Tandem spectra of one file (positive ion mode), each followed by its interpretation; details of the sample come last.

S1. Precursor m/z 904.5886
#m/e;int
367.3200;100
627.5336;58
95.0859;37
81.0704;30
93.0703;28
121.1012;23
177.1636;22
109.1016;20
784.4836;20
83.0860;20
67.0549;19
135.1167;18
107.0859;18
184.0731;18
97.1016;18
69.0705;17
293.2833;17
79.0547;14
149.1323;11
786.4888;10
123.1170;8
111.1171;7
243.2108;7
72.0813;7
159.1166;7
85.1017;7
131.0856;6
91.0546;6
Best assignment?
Ion formula probably C47H87NO13P+. This ion alone may not settle the call. Retention 22.5 min.
Peaks:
67.0549: C5H7+
69.0705: C5H9+
79.0547: C6H7+
81.0704: C6H9+
83.0860: C6H11+
85.1017: C6H13+
91.0546: C7H7+
93.0703: C7H9+
95.0859: C7H11+
97.1016: C7H13+
107.0859: C8H11+
109.1016: C8H13+
111.1171: C8H15+
121.1012: C9H13+
123.1170: C9H15+
131.0856: C10H11+
135.1167: C10H15+
149.1323: C11H17+
159.1166: C12H15+
177.1636: C13H21+
184.0731: C5H15NO4P+
243.2108: C18H27+

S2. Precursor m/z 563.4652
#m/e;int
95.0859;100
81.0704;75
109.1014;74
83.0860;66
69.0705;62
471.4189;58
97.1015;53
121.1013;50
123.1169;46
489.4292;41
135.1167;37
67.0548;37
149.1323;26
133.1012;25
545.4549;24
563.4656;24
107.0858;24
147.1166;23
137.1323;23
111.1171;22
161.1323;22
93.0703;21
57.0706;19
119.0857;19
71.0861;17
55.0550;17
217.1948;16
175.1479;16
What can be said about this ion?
Ion formula probably C35H63O5+. Retention 22.7 min.
Peaks:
55.0550: C4H7+
57.0706: C4H9+
67.0548: C5H7+
69.0705: C5H9+
71.0861: C5H11+
81.0704: C6H9+
83.0860: C6H11+
93.0703: C7H9+
95.0859: C7H11+
97.1015: C7H13+
107.0858: C8H11+
109.1014: C8H13+
111.1171: C8H15+
119.0857: C9H11+
121.1013: C9H13+
123.1169: C9H15+
133.1012: C10H13+
135.1167: C10H15+
137.1323: C10H17+
147.1166: C11H15+
149.1323: C11H17+
161.1323: C12H17+
175.1479: C13H19+
217.1948: C16H25+
563.4656: precursor

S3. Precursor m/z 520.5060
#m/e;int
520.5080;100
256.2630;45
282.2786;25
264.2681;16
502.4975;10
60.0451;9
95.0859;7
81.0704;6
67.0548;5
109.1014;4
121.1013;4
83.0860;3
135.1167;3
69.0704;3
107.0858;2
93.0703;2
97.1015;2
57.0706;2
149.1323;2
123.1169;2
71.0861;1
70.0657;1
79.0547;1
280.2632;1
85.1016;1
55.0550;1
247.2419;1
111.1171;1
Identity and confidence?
Mass differences fit H2O to 502.4975. By mass alone: 135.1167 C10H15+, 121.1013 C9H13+, 109.1014 C8H13+, 95.0859 C7H11+, 83.0860 C6H11+, 81.0704 C6H9+, 69.0704 C5H9+, 67.0548 C5H7+. Retention 22.7 min.

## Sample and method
Source given for the study: Bathymodiolus antarcticus|1684310
Instrument: Q Exactive
Preparation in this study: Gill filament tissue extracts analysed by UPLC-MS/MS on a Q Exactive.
Material: gill filament
Title: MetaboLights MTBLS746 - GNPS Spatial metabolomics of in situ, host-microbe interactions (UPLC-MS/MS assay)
Tags: GNPS Metabolomics MetaboLights
